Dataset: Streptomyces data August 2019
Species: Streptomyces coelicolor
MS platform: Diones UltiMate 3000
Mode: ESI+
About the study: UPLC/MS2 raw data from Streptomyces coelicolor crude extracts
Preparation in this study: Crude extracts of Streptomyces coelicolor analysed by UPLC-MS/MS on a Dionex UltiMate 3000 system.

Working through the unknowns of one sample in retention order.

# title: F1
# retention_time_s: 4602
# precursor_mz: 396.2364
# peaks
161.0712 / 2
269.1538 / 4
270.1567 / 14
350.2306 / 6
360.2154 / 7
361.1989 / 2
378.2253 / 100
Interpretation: Best ion formula, uncertain: C24H31N2O3+. The selected precursor is its M+1 isotope peak.

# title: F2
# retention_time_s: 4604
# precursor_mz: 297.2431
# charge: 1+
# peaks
55.0188 / 17 = C3H3O+
67.0551 / 24 = C5H7+
69.0707 / 46 = C5H9+
81.0706 / 30 = C6H9+
83.0862 / 28 = C6H11+
91.0548 / 87 = C7H7+
93.0704 / 24 = C7H9+
95.0862 / 36 = C7H11+
107.0859 / 24 = C8H11+
109.1016 / 21 = C8H13+
121.1014 / 23 = C9H13+
123.1171 / 14 = C9H15+
135.1167 / 34 = C10H15+
153.1273 / 100 = C10H17O+
183.1380 / 31 = C11H19O2+
193.1013 / 29
205.1020 / 22
219.1163 / 14
233.2264 / 15 = C17H29+
251.2367 / 23 = C17H31O+
261.2214 / 17 = C18H29O+
279.2324 / 23 = C18H31O2+
Interpretation: Likely the lipid FA 18:2;O (C18H32O3, [M+H]+). Estimated probability 0.86.

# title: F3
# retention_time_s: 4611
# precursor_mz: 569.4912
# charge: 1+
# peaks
63.0090 / 4
70.0660 / 22 = C4H8N+
71.0935 / 5
78.9065 / 5
85.0514 / 5
115.0869 / 100 = C5H11N2O+
301.8972 / 6
323.2691 / 15 = C19H35N2O2+
324.2544 / 6 = C19H34NO3+
326.3145 / 5
441.7583 / 6
442.4566 / 6
469.8383 / 9
469.9203 / 17
469.9926 / 20
470.0477 / 11
474.6743 / 6
Interpretation: Ion C33H65N2O5+, likely [M+H]+ of C33H64N2O5; structure open. Estimated probability 0.74.
Chance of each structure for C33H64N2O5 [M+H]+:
CCCCCCCCCCCCCC(=O)OC(CCCCCC)CCCCCCC(=O)NC(CCCN)C(=O)O 0.13
5-amino-2-(7-octadecanoyloxydecanoylamino)pentanoic acid, CCCCCCCCCCCCCCCCCC(=O)OC(CCC)CCCCCC(=O)NC(CCCN)C(=O)O 0.13
5-amino-2-(9-decanoyloxyoctadecanoylamino)pentanoic acid, CCCCCCCCCC(=O)OC(CCCCCCCCC)CCCCCCCC(=O)NC(CCCN)C(=O)O 0.09
5-amino-2-(9-undecanoyloxyheptadecanoylamino)pentanoic acid, CCCCCCCCCCC(=O)OC(CCCCCCCC)CCCCCCCC(=O)NC(CCCN)C(=O)O 0.08
5-amino-2-(8-dodecanoyloxyhexadecanoylamino)pentanoic acid, CCCCCCCCCCCC(=O)OC(CCCCCCCC)CCCCCCC(=O)NC(CCCN)C(=O)O 0.05
something else 0.52

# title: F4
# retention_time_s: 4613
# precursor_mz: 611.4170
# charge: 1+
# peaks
57.0710 / 13 = C4H9+
69.0708 / 10 = C5H9+
71.0865 / 18 = C5H11+
81.0707 / 65 = C6H9+
85.1020 / 14 = C6H13+
95.0860 / 20 = C7H11+
109.1015 / 15 = C8H13+
111.1172 / 15 = C8H15+
121.1012 / 17 = C9H13+
135.1167 / 37 = C10H15+
149.1323 / 17 = C11H17+
163.1480 / 37 = C12H19+
177.1639 / 20 = C13H21+
179.1063 / 9 = C11H15O2+
275.2734 / 100 = C20H35+
355.2992 / 14 = C25H39O+
367.3357 / 42 = C27H43+
385.3461 / 57 = C27H45O+
395.3300 / 15
403.3574 / 9 = C27H47O2+
413.3420 / 40 = C28H45O2+
431.3517 / 81 = C28H47O3+
Interpretation: Ion C34H59O9+, likely [M+H]+ of C34H58O9; structure open. Estimated probability 0.76.

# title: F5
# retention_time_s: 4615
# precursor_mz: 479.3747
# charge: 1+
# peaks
57.0710 / 14 = C4H9+
69.0708 / 7 = C5H9+
71.0864 / 17 = C5H11+
81.0706 / 8 = C6H9+
83.0863 / 10 = C6H11+
85.1018 / 14 = C6H13+
109.1014 / 8 = C8H13+
123.1180 / 6 = C9H15+
135.1169 / 7 = C10H15+
189.0909 / 13 = C12H13O2+
207.1012 / 7 = C12H15O3+
241.2163 / 19 = C15H29O2+
285.1848 / 12
301.2879 / 11
343.2975 / 6
397.3448 / 10
401.3410 / 8 = C27H45O2+
425.3439 / 29 = C29H45O2+
443.3512 / 100 = C29H47O3+
469.9109 / 13
469.9759 / 15
470.0349 / 11
Interpretation: Best ion formula, uncertain: C29H51O5+. Class: Steroids and steroid derivatives. Estimated probability 0.89.

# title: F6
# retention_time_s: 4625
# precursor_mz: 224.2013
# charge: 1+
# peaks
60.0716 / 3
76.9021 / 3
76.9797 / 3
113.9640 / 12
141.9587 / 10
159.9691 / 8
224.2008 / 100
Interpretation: Likely inorganic or metal-containing ion. Estimated probability 0.80.

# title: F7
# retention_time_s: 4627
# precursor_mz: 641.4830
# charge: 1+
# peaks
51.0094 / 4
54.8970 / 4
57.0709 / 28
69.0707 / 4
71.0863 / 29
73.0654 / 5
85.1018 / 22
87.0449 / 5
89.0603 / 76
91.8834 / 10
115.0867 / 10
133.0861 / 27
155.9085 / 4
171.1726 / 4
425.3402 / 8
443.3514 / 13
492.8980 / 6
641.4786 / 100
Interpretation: Unknown.

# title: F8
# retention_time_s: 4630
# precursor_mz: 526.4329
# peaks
57.0709 / 42 = C4H9+
69.0706 / 6 = C5H9+
70.0844 / 2
71.0864 / 45 = C5H11+
73.0656 / 3
85.1018 / 37 = C6H13+
87.0449 / 8 = C4H7O2+
89.0603 / 100
91.8836 / 9
99.1176 / 3
111.1172 / 5 = C8H15+
113.1323 / 4
114.0793 / 2
117.0912 / 3
133.0860 / 59
153.9095 / 3
177.1119 / 16
327.2040 / 4
367.9983 / 3
Interpretation: Tentatively CCCCCCCCCCCCCOCCOCCOCCOCCOCCOCCOCCO or a related isomer (C27H56O8, [M+NH4]+). Class: Organooxygen compounds. Estimated probability 0.69.
Chance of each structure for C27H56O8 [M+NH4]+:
CCCCCCCCCCCCCOCCOCCOCCOCCOCCOCCOCCO 0.69
CC(C)CCCCCCCCCCOCCOCCOCCOCCOCCOCCOCCO 0.04
something else 0.27
